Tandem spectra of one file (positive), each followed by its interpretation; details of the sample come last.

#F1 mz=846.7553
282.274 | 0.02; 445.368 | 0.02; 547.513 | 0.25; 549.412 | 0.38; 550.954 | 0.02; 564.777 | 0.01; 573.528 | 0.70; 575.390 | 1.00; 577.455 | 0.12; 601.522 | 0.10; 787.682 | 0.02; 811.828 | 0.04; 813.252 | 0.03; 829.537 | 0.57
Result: Ion formula probably C53H100NO6+. Much of the strong signal is not assigned to this ion. RT 534 s.

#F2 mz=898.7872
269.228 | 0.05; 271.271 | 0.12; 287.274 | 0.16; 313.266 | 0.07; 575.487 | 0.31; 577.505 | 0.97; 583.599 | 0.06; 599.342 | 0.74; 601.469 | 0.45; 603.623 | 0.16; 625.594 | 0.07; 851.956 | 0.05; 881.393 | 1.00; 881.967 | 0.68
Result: Ion formula probably C57H104NO6+. Much of the strong signal is not assigned to this ion. RT 539 s.

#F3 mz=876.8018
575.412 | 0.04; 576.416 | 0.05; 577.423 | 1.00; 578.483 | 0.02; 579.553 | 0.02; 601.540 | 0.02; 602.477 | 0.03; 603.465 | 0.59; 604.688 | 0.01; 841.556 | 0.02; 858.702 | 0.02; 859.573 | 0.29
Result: Ion formula probably C55H106NO6+. Much of the strong signal is not assigned to this ion. RT 541 s.

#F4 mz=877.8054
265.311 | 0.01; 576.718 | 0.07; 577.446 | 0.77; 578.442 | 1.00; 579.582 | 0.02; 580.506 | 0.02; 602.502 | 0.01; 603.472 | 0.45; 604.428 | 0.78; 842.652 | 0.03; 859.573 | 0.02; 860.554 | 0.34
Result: Ion formula probably C55H106NO6+. What was isolated is the M+1 isotope of that ion. RT 547 s.

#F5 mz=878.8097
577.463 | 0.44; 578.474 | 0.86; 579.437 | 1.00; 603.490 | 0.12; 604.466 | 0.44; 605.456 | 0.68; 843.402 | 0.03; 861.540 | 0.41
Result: Ion formula probably C55H108NO6+. This scan alone may not settle the call. Much of the strong signal is not assigned to this ion. RT 552 s.

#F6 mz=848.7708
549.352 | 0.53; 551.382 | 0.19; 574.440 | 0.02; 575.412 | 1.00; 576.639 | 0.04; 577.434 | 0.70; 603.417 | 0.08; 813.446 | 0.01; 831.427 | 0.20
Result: Ion formula probably C53H102NO6+. This scan alone may not settle the call. Much of the strong signal is not assigned to this ion. RT 580 s.

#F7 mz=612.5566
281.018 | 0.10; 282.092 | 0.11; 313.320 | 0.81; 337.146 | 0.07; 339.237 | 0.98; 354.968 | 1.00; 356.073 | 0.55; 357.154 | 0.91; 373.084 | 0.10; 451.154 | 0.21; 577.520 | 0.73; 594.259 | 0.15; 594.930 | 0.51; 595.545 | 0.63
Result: Ion formula probably C37H74NO5+. Much of the strong signal is not assigned to this ion. RT 598 s.

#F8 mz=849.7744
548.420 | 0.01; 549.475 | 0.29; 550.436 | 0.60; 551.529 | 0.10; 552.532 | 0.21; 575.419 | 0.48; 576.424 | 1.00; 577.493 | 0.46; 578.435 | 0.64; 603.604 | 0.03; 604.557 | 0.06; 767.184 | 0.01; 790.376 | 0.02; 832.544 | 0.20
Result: Ion formula probably C53H102NO6+. What was isolated is the M+1 isotope of that ion. RT 599 s.

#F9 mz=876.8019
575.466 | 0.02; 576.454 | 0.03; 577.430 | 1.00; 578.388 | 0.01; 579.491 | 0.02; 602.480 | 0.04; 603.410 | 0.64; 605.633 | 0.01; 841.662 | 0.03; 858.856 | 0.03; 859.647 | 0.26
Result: Ion formula probably C55H106NO6+. Much of the strong signal is not assigned to this ion. RT 611 s.

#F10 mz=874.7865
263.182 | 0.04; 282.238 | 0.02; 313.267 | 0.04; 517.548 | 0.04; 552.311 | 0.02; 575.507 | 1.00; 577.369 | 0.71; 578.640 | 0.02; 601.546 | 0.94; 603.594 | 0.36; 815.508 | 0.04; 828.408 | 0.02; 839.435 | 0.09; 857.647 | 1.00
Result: Ion formula probably C55H104NO6+. Likely class: Glycerolipids. Estimated probability 0.82. RT 618 s.
Assigned peaks: 575.507 C37H67O4+ | 601.546 C36H73O6+

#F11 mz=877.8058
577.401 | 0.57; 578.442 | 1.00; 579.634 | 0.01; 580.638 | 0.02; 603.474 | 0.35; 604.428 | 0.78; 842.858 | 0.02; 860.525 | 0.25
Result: Ion formula probably C55H106NO6+. What was isolated is the M+1 isotope of that ion. RT 621 s.

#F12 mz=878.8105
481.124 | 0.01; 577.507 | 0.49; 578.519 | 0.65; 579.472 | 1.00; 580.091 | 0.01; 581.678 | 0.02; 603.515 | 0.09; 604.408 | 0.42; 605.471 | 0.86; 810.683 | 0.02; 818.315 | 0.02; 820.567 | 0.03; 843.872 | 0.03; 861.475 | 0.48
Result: Ion formula probably C55H106NO6+. What was isolated is the M+2 isotope of that ion. RT 623 s.

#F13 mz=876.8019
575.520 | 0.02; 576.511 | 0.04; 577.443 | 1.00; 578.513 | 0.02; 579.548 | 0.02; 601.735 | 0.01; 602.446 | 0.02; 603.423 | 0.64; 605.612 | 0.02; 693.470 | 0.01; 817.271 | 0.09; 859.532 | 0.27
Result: Ion formula probably C55H106NO6+. Much of the strong signal is not assigned to this ion. RT 683 s.

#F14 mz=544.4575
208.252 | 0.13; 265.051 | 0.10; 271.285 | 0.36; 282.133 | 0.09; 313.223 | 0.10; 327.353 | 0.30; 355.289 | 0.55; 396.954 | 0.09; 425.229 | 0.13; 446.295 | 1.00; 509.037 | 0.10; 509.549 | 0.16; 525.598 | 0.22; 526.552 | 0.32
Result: Ion formula probably C31H62NO6+. Much of the strong signal is not assigned to this ion. RT 684 s.

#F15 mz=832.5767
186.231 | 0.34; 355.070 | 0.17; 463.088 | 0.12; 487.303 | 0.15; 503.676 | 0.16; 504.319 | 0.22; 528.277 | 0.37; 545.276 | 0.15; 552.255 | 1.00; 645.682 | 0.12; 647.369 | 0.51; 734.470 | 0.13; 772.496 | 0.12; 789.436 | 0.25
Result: Ion formula probably C48H81NO8P+. What was isolated is the M+2 isotope of that ion. RT 699 s.

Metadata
Sample origin: Mus musculus
Mass spectrometer: LTQ-FT Thermo Scientific
Run details: method: phospholipid positive mode LC-MS, FT-ICR; genotype: wild type; treatment: fed high-fat diet; material: hepatocyte lipid droplets
Dataset: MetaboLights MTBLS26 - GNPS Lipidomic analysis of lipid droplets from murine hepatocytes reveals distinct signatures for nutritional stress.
Tags: murine
